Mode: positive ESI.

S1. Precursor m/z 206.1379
Abundant [over 25%] | 206.1400 [C9H20NO4+ (precursor)]
Less abundant [5 to 25%] | 102.0564 [C4H8NO2+ (C5H12O2 lost)] 145.9293 170.1165 [C9H16NO2+ (2 H2O lost)] 186.9589 187.9205 188.1274 [C9H18NO3+ (H2O lost)]
Result: Likely formula C9H19NO4 ([M+H]+, ion C9H20NO4+). (p = 0.80). tR 0.8 min.
Candidates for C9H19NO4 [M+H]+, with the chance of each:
  Dexpanthenol, CC(C)(CO)C(O)C(=O)NCCCO (23%)
  2-propylazepane-3,4,5,6-tetrol, CCCC1NCC(O)C(O)C(O)C1O (3%)
  not listed (74%)

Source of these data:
Organism: Homo sapiens
MS platform: maXis
Preparation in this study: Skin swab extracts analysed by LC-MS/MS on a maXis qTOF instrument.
Sample metadata: material: skin swab extract
Title: skin swabs
